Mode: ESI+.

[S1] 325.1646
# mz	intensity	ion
307.1539	100	C17H23O5+ (H2O lost)
286.0100	91
261.1490	73	C16H21O3+ (CH2O2 + H2O lost)
289.1436	73	C17H21O4+ (2 H2O lost)
247.1335	60	C15H19O3+ (C2H6O3 lost)
173.0959	59	C12H13O+
159.1169	50	C12H15+
229.1228	50	C15H17O2+ (C2H8O4 lost)
145.1011	48	C11H13+
187.1120	47	C13H15O+
Result: C17H25O6+; most likely C17H24O6 as [M+H]+. No structure assigned. Confidence 0.88. Retention time: 238 s.

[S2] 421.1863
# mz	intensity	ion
421.1898	100	C22H29O8+ (precursor)
385.1635	37
123.0803	35	C8H11O+
161.0959	33	C11H13O+
357.1699	33	C21H25O5+ (CH2O2 + H2O lost)
403.1814	31
109.0651	30	C7H9O+
159.0802	30	C11H11O+
119.0856	29	C9H11+
403.1387	27
Result: Tentative composition C22H29O8+. Confidence 0.70. Retention time: 220 s.

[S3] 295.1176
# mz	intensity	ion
277.1085	100	C15H17O5+ (H2O lost)
295.1183	99	C15H19O6+ (precursor)
249.1134	99	C14H17O4+ (CH2O2 lost)
277.1449	94
231.1020	92	C14H15O3+ (CH2O2 + H2O lost)
259.1342	86
189.0913	83	C12H13O2+
231.1379	82
203.1068	79	C13H15O2+ (C2H4O4 lost)
217.1219	69	C14H17O2+ (CH2O4 lost)
Result: C15H19O6+; most likely C15H18O6 as [M+H]+. No structure assigned. A better scan would help confirm this. Confidence 0.78. Retention time: 220 s.
Chance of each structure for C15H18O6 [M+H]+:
  0.18 Merrilactone A, CC12OC3C4(C)C(=O)OCC4(C)C4(CC1O)OC(=O)CC324
  0.82 none of these

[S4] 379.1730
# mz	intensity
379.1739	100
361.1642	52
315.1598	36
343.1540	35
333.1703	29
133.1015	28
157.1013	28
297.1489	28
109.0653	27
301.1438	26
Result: Reads as calcium adduct ion (CaC15H33NO5S+). Confidence 0.60. Retention time: 235 s.

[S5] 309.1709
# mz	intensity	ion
291.1595	100	C17H23O4+ (H2O lost)
309.1692	77	C17H25O5+ (precursor)
245.1534	69	C16H21O2+ (CH2O2 + H2O lost)
231.1375	58	C15H19O2+ (C2H6O3 lost)
203.1070	55	C13H15O2+
273.1487	52	C17H21O3+ (2 H2O lost)
231.1022	52	C14H15O3+ (C3H10O2 lost)
217.1226	51	C14H17O2+ (C3H8O3 lost)
175.1121	48	C12H15O+
263.1638	47	C16H23O3+ (CH2O2 lost)
Result: Composition C17H25O5+; not identified further. A better scan would help confirm this. Confidence 0.98. Retention time: 253 s.

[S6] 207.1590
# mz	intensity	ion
89.0603	100	C4H9O2+
119.0858	16	C9H11+ (CH12O4 lost)
161.0962	15
147.1169	13
147.0806	13
105.0703	12	C8H9+
133.1012	11
189.1276	11
133.0861	10	C6H13O3+ (C4H10O lost)
149.0960	10
Result: [M+H]+ of C10H22O4; a weak lead is Triethylene glycol monobutyl ether, CCCCOCCOCCOCCO or something close to it. Class: Organooxygen compounds. Confidence 0.62. Retention time: 221 s.

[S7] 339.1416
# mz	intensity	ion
180.0843	100
239.1215	51
303.1594	27
321.1326	25	C17H21O6+ (H2O lost)
339.1443	22	C17H23O7+ (precursor)
321.1701	21
206.0634	20
261.1129	18	C15H17O4+ (C2H6O3 lost)
133.1013	17	C10H13+
135.0805	16	C9H11O+
Result: C17H23O7+; most likely C17H22O7 as [M+H]+. No structure assigned. A better scan would help confirm this. Confidence 0.74. Retention time: 235 s.

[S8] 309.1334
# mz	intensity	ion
291.1594	100
309.1326	82	C16H21O6+ (precursor)
231.1020	73	C14H15O3+ (C2H6O3 lost)
231.1377	68	C15H19O2+ (CH2O4 lost)
203.1065	65	C13H15O2+
245.1537	63
291.1234	62	C16H19O5+ (H2O lost)
263.1281	59	C15H19O4+ (CH2O2 lost)
245.1170	58	C15H17O3+ (CH2O2 + H2O lost)
217.1225	55	C14H17O2+ (C2H4O4 lost)
Result: Composition C16H21O6+; not identified further. Confidence 1.00. Retention time: 241 s.

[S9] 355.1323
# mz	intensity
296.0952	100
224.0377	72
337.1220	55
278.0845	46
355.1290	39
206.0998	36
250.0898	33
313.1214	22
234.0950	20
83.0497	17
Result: Mass differences fit H2O to 337.1220. Candidate ion formulas, none certain: C16H23N2O5S+ (score 0.52, explains 91%). The first would be C16H22N2O5S as [M+H]+. If C16H23N2O5S+: fragment formulas: 337.1220 C16H21N2O4S+, 313.1214 C14H21N2O4S+, 296.0952 C14H18NO4S+, 278.0845 C14H16NO3S+, 250.0898 C13H16NO2S+, 234.0950 C13H16NOS+, 224.0377 C10H10NO3S+, 206.0998 C12H16NS+, 83.0497 C5H7O+. Retention time: 232 s.

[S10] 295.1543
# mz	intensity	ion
295.1539	100	C16H23O5+ (precursor)
277.1438	99	C16H21O4+ (H2O lost)
231.1378	90	C15H19O2+ (CH2O2 + H2O lost)
277.1072	70
217.1222	66	C14H17O2+ (C2H6O3 lost)
259.1335	61	C16H19O3+ (2 H2O lost)
203.1067	59	C13H15O2+ (C3H8O3 lost)
249.1487	56	C15H21O3+ (CH2O2 lost)
189.1275	55	C13H17O+
249.1112	55
Result: C16H23O5+; most likely C16H22O5 as [M+H]+. No structure assigned. Confidence 0.77. Retention time: 226 s.

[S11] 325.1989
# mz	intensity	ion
154.1227	100
205.1223	88	C13H17O2+
171.1492	63
233.1171	52
187.1117	46
203.1433	42	C14H19O+
251.1273	39	C14H19O4+ (C4H10O lost)
165.0912	34	C10H13O2+
107.0859	33	C8H11+
249.1484	28	C15H21O3+ (C3H8O2 lost)
Result: C18H29O5+; most likely C18H28O5 as [M+H]+. No structure assigned. Confidence 0.79. Retention time: 229 s.

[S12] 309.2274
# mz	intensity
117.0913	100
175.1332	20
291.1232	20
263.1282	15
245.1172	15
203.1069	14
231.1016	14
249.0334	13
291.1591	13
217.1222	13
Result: C15H33O6+; most likely C15H32O6 as [M+H]+. No structure assigned. Retention time: 221 s.

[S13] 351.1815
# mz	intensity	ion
351.1798	100	C19H27O6+ (precursor)
333.1700	70	C19H25O5+ (H2O lost)
287.1644	55	C18H23O3+ (CH2O2 + H2O lost)
315.1594	53	C19H23O4+ (2 H2O lost)
333.1328	52
157.1013	46	C12H13+
305.1387	40	C17H21O5+ (C2H6O lost)
305.1751	40	C18H25O4+ (CH2O2 lost)
161.0963	39	C11H13O+
245.1170	38	C15H17O3+
Result: C19H27O6+; most likely C19H26O6 as [M+H]+. No structure assigned. Confidence 0.86. Retention time: 234 s.

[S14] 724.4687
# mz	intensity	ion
89.0603	100	C4H9O2+
133.0861	87	C6H13O3+
99.0810	17	C6H11O+
177.1126	17	C8H17O4+
87.0449	15	C4H7O2+
81.0707	11	C6H9+
143.1074	9	C8H15O2+
131.0708	6	C6H11O3+
187.1337	6	C10H19O3+
113.0965	5	C7H13O+
Result: C32H70NO16+; most likely C32H66O16 as [M+NH4]+. No structure assigned. Class: Organooxygen compounds. Confidence 0.78. Retention time: 222 s.

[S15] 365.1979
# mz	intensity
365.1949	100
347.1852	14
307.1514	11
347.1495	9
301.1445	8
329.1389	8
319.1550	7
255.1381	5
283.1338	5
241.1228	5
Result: Likely metal adduct ion. Confidence 0.62. Retention time: 222 s.

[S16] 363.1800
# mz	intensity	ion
363.1798	100	C20H27O6+ (precursor)
345.1704	66	C20H25O5+ (H2O lost)
299.1647	52	C19H23O3+ (CH2O2 + H2O lost)
345.1327	43
299.1285	41	C18H19O4+ (C2H8O2 lost)
327.1595	36	C20H23O4+ (2 H2O lost)
317.1753	36	C19H25O4+ (CH2O2 lost)
117.0549	32	C5H9O3+
317.1386	29	C18H21O5+ (C2H6O lost)
109.0653	27	C7H9O+
Result: Composition C20H27O6+; not identified further. A better scan would help confirm this. Confidence 0.98. Retention time: 231 s.

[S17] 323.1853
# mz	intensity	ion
305.1753	100	C18H25O4+ (H2O lost)
305.1386	95
323.1845	91	C18H27O5+ (precursor)
287.1647	80	C18H23O3+ (2 H2O lost)
245.1178	70	C15H17O3+ (C3H10O2 lost)
217.1227	69	C14H17O2+
175.1120	60	C12H15O+
259.1703	58	C17H23O2+ (CH2O2 + H2O lost)
145.1013	58	C11H13+
133.1014	57	C10H13+
Result: C18H27O5+; most likely C18H26O5 as [M+H]+. No structure assigned. Confidence 0.84. Retention time: 254 s.
Chance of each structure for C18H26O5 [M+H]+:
  0.30 CC=CCC1C(=O)OC2OC3(C)CCC4C(C)CCC1C24OO3
  0.13 C=CCC1(C)C(=O)OC2OC3(C)CCC4C(C)CCC1C24OO3
  0.08 C=C1COC2OC3OC4(C)CCC5C(C)CCC(C12C)C35OO4
  0.49 none of these

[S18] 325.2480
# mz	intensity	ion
154.1227	100	C9H16NO+
171.1492	65	C9H19N2O+
273.1848	33
290.2114	22	C18H28NO2+ (H2O + NH3 lost)
255.1744	21
109.1015	17	C8H13+
325.2484	15	C18H33N2O3+ (precursor)
272.2007	15	C18H26NO+ (2 H2O + NH3 lost)
175.1120	13	C12H15O+
147.1170	12	C11H15+
Result: C18H33N2O3+; most likely C18H32N2O3 as [M+H]+. No structure assigned. A better scan would help confirm this. Confidence 0.77. Retention time: 249 s.

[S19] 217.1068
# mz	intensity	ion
155.0703	100	C8H11O3+ (C2H6O2 lost)
173.0810	83	C8H13O4+ (C2H4O lost)
111.0444	66	C6H7O2+
217.1069	65	C10H17O5+ (precursor)
83.0497	18	C5H7O+
101.0601	14	C5H9O2+
129.0548	14	C6H9O3+ (C4H8O2 lost)
199.0964	10	C10H15O4+ (H2O lost)
89.0603	7	C4H9O2+
127.0757	5	C7H11O2+ (C3H6O3 lost)
Result: [M+H]+ of C10H16O5; best candidate, uncertain: Lactone G (AA-DEG), O=C1CCCCC(=O)OCCOCCO1. Confidence 0.61. Retention time: 210 s.
Chance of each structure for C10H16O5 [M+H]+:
  0.61 Lactone G (AA-DEG), O=C1CCCCC(=O)OCCOCCO1
  0.39 none of these

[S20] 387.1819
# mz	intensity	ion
387.1794	100	C22H27O6+ (precursor)
369.1702	25	C22H25O5+ (H2O lost)
369.2094	19
119.0858	16	C9H11+
131.0496	16	C9H7O+
341.1754	15	C21H25O4+ (CH2O2 lost)
107.0861	15	C8H11+
133.1015	15	C10H13+
369.1327	14
323.1636	14	C21H23O3+ (CH2O2 + H2O lost)
Result: Tentative composition C22H27O6+. A better scan would help confirm this. Confidence 0.73. Retention time: 254 s.

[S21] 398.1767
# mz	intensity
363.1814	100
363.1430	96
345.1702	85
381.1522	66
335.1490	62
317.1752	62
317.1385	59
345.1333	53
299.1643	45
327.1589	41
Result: Mass differences fit NH3 to 381.1522. Retention time: 237 s.

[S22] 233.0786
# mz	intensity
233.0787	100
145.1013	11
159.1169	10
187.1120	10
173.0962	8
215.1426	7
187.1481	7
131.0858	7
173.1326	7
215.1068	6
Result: C11H14NaO4+; most likely C11H14O4 as [M+Na]+. No structure assigned. Retention time: 231 s.

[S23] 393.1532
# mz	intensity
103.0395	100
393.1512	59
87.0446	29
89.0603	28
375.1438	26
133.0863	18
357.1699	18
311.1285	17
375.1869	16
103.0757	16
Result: Mass differences fit H2O to 375.1438. Candidate ion formulas, none certain: C20H25O8+ (score 0.87, explains 90%). The first would be C20H24O8 as [M+H]+. If C20H25O8+: fragment formulas: 375.1438 C20H23O7+, 311.1285 C19H19O4+, 133.0863 C6H13O3+, 103.0757 C5H11O2+, 103.0395 C4H7O3+, 89.0603 C4H9O2+, 87.0446 C4H7O2+. Retention time: 209 s.

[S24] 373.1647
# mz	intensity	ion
373.1634	100	C19H26NaO6+ (precursor)
355.1905	26
355.1538	22	C19H24NaO5+ (H2O lost)
327.1596	17
95.0860	17	C7H11+
107.0860	17	C8H11+
309.1810	17
119.0857	15	C9H11+
327.1961	15
309.1496	15
Result: Tentative composition C19H26NaO6+. Confidence 0.77. Retention time: 251 s.

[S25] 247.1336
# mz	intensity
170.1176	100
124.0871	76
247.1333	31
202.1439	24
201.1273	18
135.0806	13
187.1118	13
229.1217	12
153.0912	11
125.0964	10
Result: Tentative composition C15H19O3+. Retention time: 225 s.

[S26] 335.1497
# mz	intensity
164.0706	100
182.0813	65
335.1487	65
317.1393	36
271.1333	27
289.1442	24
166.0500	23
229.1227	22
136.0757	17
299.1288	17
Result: Composition C18H23O6+; not identified further. Retention time: 219 s.

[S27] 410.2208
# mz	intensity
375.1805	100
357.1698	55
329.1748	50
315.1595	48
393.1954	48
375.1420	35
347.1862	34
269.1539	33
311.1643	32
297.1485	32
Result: Mass differences fit NH3 to 393.1954. Retention time: 253 s.

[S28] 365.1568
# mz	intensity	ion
365.1585	100	C19H25O7+ (precursor)
347.1485	66	C19H23O6+ (H2O lost)
301.1437	53	C18H21O4+ (CH2O2 + H2O lost)
347.1861	52
329.1752	43
301.1800	42
283.1695	40
329.1379	35	C19H21O5+ (2 H2O lost)
241.1223	35	C16H17O2+
259.1332	33	C16H19O3+
Result: C19H25O7+; most likely C19H24O7 as [M+H]+. No structure assigned. Confidence 0.86. Retention time: 236 s.

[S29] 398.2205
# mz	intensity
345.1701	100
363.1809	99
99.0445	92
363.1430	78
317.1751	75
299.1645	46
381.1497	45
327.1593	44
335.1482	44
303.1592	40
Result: Small ions: 99.0445 C5H7O2+. Retention time: 250 s.

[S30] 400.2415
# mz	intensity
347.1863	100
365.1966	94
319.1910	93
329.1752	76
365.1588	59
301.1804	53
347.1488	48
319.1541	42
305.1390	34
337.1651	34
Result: Unassigned. Retention time: 236 s.

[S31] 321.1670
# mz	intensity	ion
321.1697	100	C18H25O5+ (precursor)
303.1594	51	C18H23O4+ (H2O lost)
303.1231	34
257.1540	32	C17H21O2+ (CH2O2 + H2O lost)
285.1490	26	C18H21O3+ (2 H2O lost)
215.1069	26	C14H15O2+
275.1645	25	C17H23O3+ (CH2O2 lost)
159.1172	23	C12H15+
229.1225	22	C15H17O2+ (C3H8O3 lost)
173.0963	22	C12H13O+
Result: C18H25O5+; most likely C18H24O5 as [M+H]+. No structure assigned. Confidence 0.87. Retention time: 236 s.

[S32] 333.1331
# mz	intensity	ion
317.1390	100
150.0549	79
271.1333	73	C17H19O3+ (CH2O3 lost)
289.1442	71	C17H21O4+ (CO2 lost)
229.1222	60	C15H17O2+
299.1285	56
317.1058	53
243.1378	50	C16H19O2+ (C2H2O4 lost)
275.1284	48	C16H19O4+ (C2H2O2 lost)
317.1750	41
Result: Tentative composition C18H21O6+. Confidence 0.84. Retention time: 226 s.

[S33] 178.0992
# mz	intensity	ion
178.0994	100	C8H17ClNO+ (precursor)
97.1017	73	C7H13+ (CH4ClNO lost)
83.0861	49	C6H11+ (C2H6ClNO lost)
125.0963	32
107.0860	12
100.1125	12	C6H14N+ (C2H3ClO lost)
86.0605	11	C4H8NO+ (C4H9Cl lost)
100.0763	9	C5H10NO+ (C3H7Cl lost)
142.1227	8	C8H16NO+ (HCl lost)
91.0547	7
Result: [M+H]+ of C8H16ClNO; best candidate, uncertain: 8-chlorooctanamide, NC(=O)CCCCCCCCl. Class: Fatty Acyls. Confidence 0.64. Retention time: 251 s.
Chance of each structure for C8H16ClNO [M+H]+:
  0.64 8-chlorooctanamide, NC(=O)CCCCCCCCl
  0.36 none of these

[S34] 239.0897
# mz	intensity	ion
239.0894	100	C10H16NaO5+ (precursor)
179.1066	19
221.1163	18
221.0811	16
133.1013	15
161.0958	15
175.1117	15
193.0861	15
193.1229	14
179.0703	12	C10H11O3+ (H5NaO2 lost)
Result: C10H16NaO5+; most likely C10H16O5 as [M+Na]+. No structure assigned. A better scan would help confirm this. Confidence 0.78. Retention time: 209 s.

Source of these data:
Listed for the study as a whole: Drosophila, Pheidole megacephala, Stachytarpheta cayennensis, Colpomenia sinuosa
Acquired on: Q Exactive
Method: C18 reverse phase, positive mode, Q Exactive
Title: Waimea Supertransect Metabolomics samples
